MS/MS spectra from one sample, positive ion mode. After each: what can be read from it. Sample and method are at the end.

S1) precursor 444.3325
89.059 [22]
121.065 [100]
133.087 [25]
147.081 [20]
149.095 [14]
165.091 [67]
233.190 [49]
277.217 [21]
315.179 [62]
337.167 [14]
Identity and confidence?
[M+NH4]+ of C24H42O6; best candidate, uncertain: CC(C)(C)CC(C)(C)c1ccc(OCCOCCOCCOCCOCCO)cc1. Class: Benzene and substituted derivatives. Retention time: 6.8 min.
Chance of each structure for C24H42O6 [M+NH4]+: CC(C)(C)CC(C)(C)c1ccc(OCCOCCOCCOCCOCCO)cc1, p=67%; CCCCCC(C)(C)c1ccc(OCCOCCOCCOCCOCCO)cc1, p=4%; something else, p=29%
Fragment ions: 121.065 C8H9O+; 147.081 C10H11O+; 165.091 C10H13O2+; 233.190 C16H25O+

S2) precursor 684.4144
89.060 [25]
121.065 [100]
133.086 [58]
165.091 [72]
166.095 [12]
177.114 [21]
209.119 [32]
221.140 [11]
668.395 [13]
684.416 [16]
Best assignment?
[M+NH4]+ of C32H58O14; best candidate, uncertain: OCCOCCOCCOCCOCCOCCOCCOCCOCCOCCOCCOCCOCCOc1ccccc1. Class: Phenol ethers. Retention time: 4.6 min.
Chance of each structure for C32H58O14 [M+NH4]+: OCCOCCOCCOCCOCCOCCOCCOCCOCCOCCOCCOCCOCCOc1ccccc1, p=58%; something else, p=42%
Fragment ions: 89.060 C4H9O2+; 121.065 C8H9O+; 133.086 C6H13O3+; 165.091 C10H13O2+; 209.119 C12H17O3+; 684.416 C32H62NO14+ precursor

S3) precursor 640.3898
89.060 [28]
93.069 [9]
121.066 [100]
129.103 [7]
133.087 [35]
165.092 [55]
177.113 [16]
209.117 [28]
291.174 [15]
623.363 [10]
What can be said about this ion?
[M+NH4]+ of C30H54O13, probably OCCOCCOCCOCCOCCOCCOCCOCCOCCOCCOCCOCCOc1ccccc1. Class: Phenol ethers. Retention time: 4.6 min.
Chance of each structure for C30H54O13 [M+NH4]+: OCCOCCOCCOCCOCCOCCOCCOCCOCCOCCOCCOCCOc1ccccc1, p=73%; something else, p=27%
Fragment ions: 89.060 C4H9O2+ from *CCOCCO; 121.066 C8H9O+ from *CCOc1ccccc1; 133.087 C6H13O3+ from *CCOCCOCCO; 165.092 C10H13O2+ from *CCOCCOc1ccccc1; 177.113 C8H17O4+ from *CCOCCOCCOCCO; 209.117 C12H17O3+ from *CCOCCOCCOc1ccccc1; 291.174 C21H23O+; 623.363 C30H55O13+

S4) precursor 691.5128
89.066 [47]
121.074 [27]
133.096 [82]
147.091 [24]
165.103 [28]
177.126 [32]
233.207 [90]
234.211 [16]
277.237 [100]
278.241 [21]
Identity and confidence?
Small ions: 147.091 C9H11N2+. Retention time: 6.6 min.

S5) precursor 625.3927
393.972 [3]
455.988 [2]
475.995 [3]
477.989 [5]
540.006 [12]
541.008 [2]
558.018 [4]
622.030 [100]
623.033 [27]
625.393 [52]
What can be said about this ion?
The ion is C32H58NaO10+. This ion alone may not settle the call. Some main peaks are unassigned, so the spectrum may be mixed. Retention time: 6.8 min.

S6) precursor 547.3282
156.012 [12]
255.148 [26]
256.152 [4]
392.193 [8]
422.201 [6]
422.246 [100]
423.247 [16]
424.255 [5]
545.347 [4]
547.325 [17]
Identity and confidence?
Best ion formula, uncertain: C32H43N4O4+. Class: Tetrapyrroles and derivatives. This scan alone may not settle the call. Retention time: 5.1 min.
Fragment ions: 255.148 C13H21NO4+•; 547.325 C32H43N4O4+ precursor

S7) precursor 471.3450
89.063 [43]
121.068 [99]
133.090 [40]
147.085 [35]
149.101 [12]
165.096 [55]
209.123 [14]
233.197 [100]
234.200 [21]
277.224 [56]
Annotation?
Best ion formula, uncertain: C30H47O4+. This scan alone may not settle the call. Some main peaks are unassigned, so the spectrum may be mixed. Retention time: 6.7 min.

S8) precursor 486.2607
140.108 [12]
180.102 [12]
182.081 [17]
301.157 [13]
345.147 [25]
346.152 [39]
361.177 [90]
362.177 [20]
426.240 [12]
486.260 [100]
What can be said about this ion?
C26H36N3O6+; most likely C26H35N3O6 as [M+H]+. No structure assigned. Retention time: 4.7 min.
Fragment ions: 140.108 C8H14NO+; 180.102 C10H14NO2+; 182.081 C9H12NO3+; 301.157 C17H21N2O3+; 345.147 C18H21N2O5+; 346.152 C18H22N2O5+•; 361.177 C19H25N2O5+; 426.240 C24H32N3O4+; 486.260 C26H36N3O6+ precursor

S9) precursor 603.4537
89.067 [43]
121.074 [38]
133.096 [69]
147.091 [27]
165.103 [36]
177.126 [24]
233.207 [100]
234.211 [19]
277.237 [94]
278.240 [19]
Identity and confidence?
Small ions: 147.091 C9H11N2+. Retention time: 6.6 min.

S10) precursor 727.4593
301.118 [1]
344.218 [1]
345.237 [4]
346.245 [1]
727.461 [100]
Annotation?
Best ion formula, uncertain: C37H68NaO12+. This ion alone may not settle the call. Retention time: 7.0 min.

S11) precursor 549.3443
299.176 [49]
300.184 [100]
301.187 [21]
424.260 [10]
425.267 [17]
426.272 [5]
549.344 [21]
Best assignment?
C32H45N4O4+; most likely C32H44N4O4 as [M+H]+. No structure assigned. Class: Tetrapyrroles and derivatives. This scan alone may not settle the call. Retention time: 4.6 min.
Fragment ions: 299.176 C18H23N2O2+; 300.184 C18H24N2O2+•; 424.260 C25H34N3O3+; 425.267 C25H35N3O3+•; 549.344 C32H45N4O4+ precursor

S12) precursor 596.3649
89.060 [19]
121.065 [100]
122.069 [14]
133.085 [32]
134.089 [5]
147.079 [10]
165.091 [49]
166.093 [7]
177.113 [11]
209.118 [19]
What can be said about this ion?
[M+NH4]+ of C28H50O12, probably OCCOCCOCCOCCOCCOCCOCCOCCOCCOCCOCCOc1ccccc1. Class: Phenol ethers. Retention time: 4.6 min.
Chance of each structure for C28H50O12 [M+NH4]+: OCCOCCOCCOCCOCCOCCOCCOCCOCCOCCOCCOc1ccccc1, p=75%; something else, p=25%
Fragment ions: 89.060 C4H9O2+ from *CCOCCO; 121.065 C8H9O+ from *CCOc1ccccc1; 133.085 C6H13O3+ from *CCOCCOCCO; 165.091 C10H13O2+ from *CCOCCOc1ccccc1; 177.113 C8H17O4+ from *CCOCCOCCOCCO; 209.118 C12H17O3+ from *CCOCCOCCOc1ccccc1

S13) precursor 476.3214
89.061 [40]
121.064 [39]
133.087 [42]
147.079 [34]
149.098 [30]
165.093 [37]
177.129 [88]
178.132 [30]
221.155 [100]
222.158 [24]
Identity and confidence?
C24H46NO8+; most likely C24H42O8 as [M+NH4]+. No structure assigned. This scan alone may not settle the call. Retention time: 5.5 min.
Chance of each structure for C24H42O8 [M+NH4]+: CC(C)(C)c1ccc(OCCOCCOCCOCCOCCOCCOCCO)cc1 (in silico), p=14%; something else, p=86%
Fragment ions: 121.064 C8H9O+; 133.087 C6H13O3+; 177.129 C12H17O+; 221.155 C14H21O2+

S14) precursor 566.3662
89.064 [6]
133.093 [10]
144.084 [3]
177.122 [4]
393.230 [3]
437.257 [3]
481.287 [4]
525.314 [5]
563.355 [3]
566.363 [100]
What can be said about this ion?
Not annotated. Retention time: 6.2 min.

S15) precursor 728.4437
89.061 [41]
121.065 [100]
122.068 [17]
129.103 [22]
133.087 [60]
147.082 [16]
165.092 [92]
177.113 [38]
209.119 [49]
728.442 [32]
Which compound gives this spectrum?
[M+NH4]+ of C34H62O15; best candidate, uncertain: OCCOCCOCCOCCOCCOCCOCCOCCOCCOCCOCCOCCOCCOCCOc1ccccc1. Class: Phenol ethers. Retention time: 4.7 min.
Chance of each structure for C34H62O15 [M+NH4]+: OCCOCCOCCOCCOCCOCCOCCOCCOCCOCCOCCOCCOCCOCCOc1ccccc1, p=68%; something else, p=32%
Fragment ions: 121.065 C8H9O+; 133.087 C6H13O3+; 165.092 C10H13O2+; 177.113 C8H17O4+; 209.119 C12H17O3+; 728.442 C34H66NO15+ precursor

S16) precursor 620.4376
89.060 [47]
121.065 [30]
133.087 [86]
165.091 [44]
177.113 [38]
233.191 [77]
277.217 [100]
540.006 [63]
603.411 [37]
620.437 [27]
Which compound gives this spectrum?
[M+NH4]+ of C32H58O10; best candidate, uncertain: Igepal CA, CC(C)(C)CC(C)(C)c1ccc(OCCOCCOCCOCCOCCOCCOCCOCCOCCO)cc1. Class: Benzene and substituted derivatives. Retention time: 6.8 min.
Chance of each structure for C32H58O10 [M+NH4]+: Igepal CA, CC(C)(C)CC(C)(C)c1ccc(OCCOCCOCCOCCOCCOCCOCCOCCOCCO)cc1, p=51%; CCCCCCCCc1ccc(OCCOCCOCCOCCOCCOCCOCCOCCOCCO)cc1, p=13%; CC(C)CCCCCc1ccc(OCCOCCOCCOCCOCCOCCOCCOCCOCCO)cc1, p=4%; something else, p=32%
Fragment ions: 89.060 C4H9O2+; 121.065 C8H9O+; 133.087 C6H13O3+; 165.091 C10H13O2+; 177.113 C8H17O4+; 233.191 C16H25O+; 277.217 C18H29O2+; 603.411 C32H59O10+; 620.437 C32H62NO10+ precursor

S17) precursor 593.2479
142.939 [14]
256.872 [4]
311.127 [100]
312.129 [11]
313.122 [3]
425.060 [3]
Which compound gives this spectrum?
Ranked ion formulas (unconfirmed): C27H42KN2O10+ (74% of fragment height). Retention time: 5.8 min.

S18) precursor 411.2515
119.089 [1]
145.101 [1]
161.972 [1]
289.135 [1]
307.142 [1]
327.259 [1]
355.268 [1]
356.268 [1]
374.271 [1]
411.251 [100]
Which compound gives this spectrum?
Best ion formula, uncertain: C24H36NaO4+. Retention time: 5.7 min.

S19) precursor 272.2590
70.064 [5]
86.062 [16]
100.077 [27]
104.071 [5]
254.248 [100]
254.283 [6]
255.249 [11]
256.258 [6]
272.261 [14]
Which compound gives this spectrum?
Best ion formula, uncertain: C16H34NO2+. This scan alone may not settle the call. Retention time: 5.3 min.
Fragment ions: 100.077 C5H10NO+; 104.071 C4H10NO2+; 254.248 C16H32NO+; 272.261 C16H34NO2+ precursor

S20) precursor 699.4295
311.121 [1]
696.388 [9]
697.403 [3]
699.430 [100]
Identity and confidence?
The ion is C35H64NaO12+. This ion alone may not settle the call. Retention time: 6.5 min.

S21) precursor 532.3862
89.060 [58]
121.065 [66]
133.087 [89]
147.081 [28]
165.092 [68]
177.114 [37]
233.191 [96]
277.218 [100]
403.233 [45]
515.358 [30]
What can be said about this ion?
[M+NH4]+ of C28H50O8, probably CC(C)(C)CC(C)(C)c1ccc(OCCOCCOCCOCCOCCOCCOCCO)cc1. Class: Benzene and substituted derivatives. Retention time: 6.7 min.
Chance of each structure for C28H50O8 [M+NH4]+: CC(C)(C)CC(C)(C)c1ccc(OCCOCCOCCOCCOCCOCCOCCO)cc1, p=76%; something else, p=24%
Fragment ions: 121.065 C8H9O+; 147.081 C10H11O+; 165.092 C10H13O2+; 233.191 C16H25O+ from *CCOc1ccc(C(C)(C)CC(C)(C)C)cc1; 277.218 C18H29O2+ from *CCOCCOc1ccc(C(C)(C)CC(C)(C)C)cc1; 403.233 C20H35O8+ from *c1ccc(OCCOCCOCCOCCOCCOCCOCCO)cc1; 515.358 C28H51O8+

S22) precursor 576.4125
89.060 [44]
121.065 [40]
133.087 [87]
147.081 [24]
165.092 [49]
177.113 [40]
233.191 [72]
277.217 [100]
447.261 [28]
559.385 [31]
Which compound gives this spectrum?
[M+NH4]+ of C30H54O9; best candidate, uncertain: Anapoe-X-114, CC(C)(C)CC(C)(C)c1ccc(OCCOCCOCCOCCOCCOCCOCCOCCO)cc1. Class: Benzene and substituted derivatives. Retention time: 6.7 min.
Chance of each structure for C30H54O9 [M+NH4]+: Anapoe-X-114, CC(C)(C)CC(C)(C)c1ccc(OCCOCCOCCOCCOCCOCCOCCOCCO)cc1, p=59%; something else, p=41%
Fragment ions: 89.060 C4H9O2+; 121.065 C8H9O+; 133.087 C6H13O3+; 147.081 C10H11O+; 165.092 C10H13O2+; 177.113 C8H17O4+; 233.191 C16H25O+; 277.217 C18H29O2+; 447.261 C22H39O9+; 559.385 C30H55O9+

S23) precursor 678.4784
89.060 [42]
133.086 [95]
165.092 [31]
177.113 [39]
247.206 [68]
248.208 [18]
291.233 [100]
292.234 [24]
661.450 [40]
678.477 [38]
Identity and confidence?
Tentatively CCCCCCCCCc1ccc(OCCOCCOCCOCCOCCOCCOCCOCCOCCOCCO)cc1 or a related isomer (C35H64O11, [M+NH4]+). Retention time: 6.9 min.
Chance of each structure for C35H64O11 [M+NH4]+: CCCCCCCCCc1ccc(OCCOCCOCCOCCOCCOCCOCCOCCOCCOCCO)cc1, p=27%; CCCCCCC(C)(C)c1ccc(OCCOCCOCCOCCOCCOCCOCCOCCOCCOCCO)cc1, p=16%; CC(C)CC(C)CC(C)c1ccc(OCCOCCOCCOCCOCCOCCOCCOCCOCCOCCO)cc1, p=4%; something else, p=53%
Fragment ions: 89.060 C4H9O2+; 133.086 C6H13O3+; 165.092 C10H13O2+; 177.113 C8H17O4+; 247.206 C17H27O+; 291.233 C19H31O2+; 661.450 C35H65O11+; 678.477 C35H68NO11+ precursor

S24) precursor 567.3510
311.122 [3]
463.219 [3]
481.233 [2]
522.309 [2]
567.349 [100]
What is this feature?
The ion is C29H52NaO9+. This ion alone may not settle the call. Retention time: 6.5 min.

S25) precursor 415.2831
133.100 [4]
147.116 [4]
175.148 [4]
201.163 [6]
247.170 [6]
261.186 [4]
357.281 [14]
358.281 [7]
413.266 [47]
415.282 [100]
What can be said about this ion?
The ion is C24H40NaO4+. Retention time: 6.0 min.

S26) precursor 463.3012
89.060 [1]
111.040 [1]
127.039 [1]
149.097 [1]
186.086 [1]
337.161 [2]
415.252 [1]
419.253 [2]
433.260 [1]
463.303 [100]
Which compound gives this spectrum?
Best ion formula, uncertain: C25H44NaO6+. This scan alone may not settle the call. Retention time: 6.9 min.

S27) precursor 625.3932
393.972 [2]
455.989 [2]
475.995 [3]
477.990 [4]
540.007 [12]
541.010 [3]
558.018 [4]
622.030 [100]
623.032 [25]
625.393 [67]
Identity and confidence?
Best ion formula, uncertain: C34H57O10+. The call may need more than this one scan. Some main peaks are unassigned, so the spectrum may be mixed. Retention time: 6.1 min.

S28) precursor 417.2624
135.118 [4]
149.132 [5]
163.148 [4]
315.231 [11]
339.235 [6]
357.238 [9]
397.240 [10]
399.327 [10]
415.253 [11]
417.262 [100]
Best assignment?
Small ions: 163.148 C12H19+, 149.132 C11H17+, 135.118 C10H15+. Retention time: 6.9 min.

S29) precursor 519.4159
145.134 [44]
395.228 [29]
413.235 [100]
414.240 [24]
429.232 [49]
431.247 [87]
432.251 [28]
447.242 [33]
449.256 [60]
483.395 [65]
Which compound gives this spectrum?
Best ion formula, uncertain: C31H55N2O4+. This scan alone may not settle the call. Some main peaks are unassigned, so the spectrum may be mixed. Retention time: 5.6 min.

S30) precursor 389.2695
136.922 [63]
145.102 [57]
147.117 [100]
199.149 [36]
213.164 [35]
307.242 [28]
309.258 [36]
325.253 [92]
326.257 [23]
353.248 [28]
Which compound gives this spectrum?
[M+H]+ of C24H36O4; best candidate, uncertain: 3,12-Diketocholanic acid, CC(CCC(=O)O)C1CCC2C3CCC4CC(=O)CCC4(C)C3CC(=O)C12C. Class: Steroids and steroid derivatives. Retention time: 5.7 min.
Chance of each structure for C24H36O4 [M+H]+: 3,12-Diketocholanic acid, CC(CCC(=O)O)C1CCC2C3CCC4CC(=O)CCC4(C)C3CC(=O)C12C, p=67%; 7,12-Dioxo-5beta-cholan-24-oic acid, CC(CCC(=O)O)C1CCC2C3C(=O)CC4CCCCC4(C)C3CC(=O)C12C, p=3%; something else, p=30%
Fragment ions: 145.102 C11H13+; 147.117 C11H15+; 199.149 C15H19+; 213.164 C16H21+; 307.242 C23H31+; 309.258 C23H33+; 325.253 C23H33O+; 353.248 C24H33O2+

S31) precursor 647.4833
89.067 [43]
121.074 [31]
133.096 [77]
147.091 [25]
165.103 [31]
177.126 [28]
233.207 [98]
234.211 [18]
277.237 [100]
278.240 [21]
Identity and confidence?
Small ions: 147.091 C9H11N2+. Retention time: 6.6 min.

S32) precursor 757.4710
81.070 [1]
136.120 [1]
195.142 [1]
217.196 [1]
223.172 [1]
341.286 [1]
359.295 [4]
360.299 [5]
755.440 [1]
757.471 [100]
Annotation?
C38H70NaO13+; most likely C38H70O13 as [M+Na]+. No structure assigned. This ion alone may not settle the call. Retention time: 6.8 min.
Fragment ions: 81.070 C6H9+; 217.196 C16H25+; 341.286 C24H37O+; 359.295 C24H39O2+; 757.471 C38H70NaO13+ precursor

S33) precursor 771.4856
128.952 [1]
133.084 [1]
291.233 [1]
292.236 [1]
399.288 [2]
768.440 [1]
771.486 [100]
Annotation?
Best ion formula, uncertain: C39H72NaO13+. This ion alone may not settle the call. Retention time: 6.9 min.
Fragment ions: 291.233 C19H31O2+; 399.288 C24H40NaO3+; 771.486 C39H72NaO13+ precursor

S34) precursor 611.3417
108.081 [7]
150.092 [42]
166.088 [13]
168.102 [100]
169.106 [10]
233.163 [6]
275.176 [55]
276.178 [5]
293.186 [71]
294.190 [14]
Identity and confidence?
Best ion formula, uncertain: C33H47N4O7+. Class: Tetrapyrroles and derivatives. Retention time: 4.8 min.
Fragment ions: 108.081 C7H10N+; 150.092 C9H12NO+; 168.102 C9H14NO2+; 275.176 C16H23N2O2+; 293.186 C16H25N2O3+

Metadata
Organism or sample type: Homo sapiens
Acquired on: maXis
Preparation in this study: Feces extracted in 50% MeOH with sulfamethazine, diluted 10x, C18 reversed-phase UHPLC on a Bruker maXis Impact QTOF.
Method: C18 RP-UHPLC, Bruker maXis Impact
Clinical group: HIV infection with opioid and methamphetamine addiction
Treatment: with buffer
Extract: 50% methanol
Material: feces
Dataset: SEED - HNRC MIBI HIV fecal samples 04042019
Keywords: CMI, SEED, HIV, fecal, Human
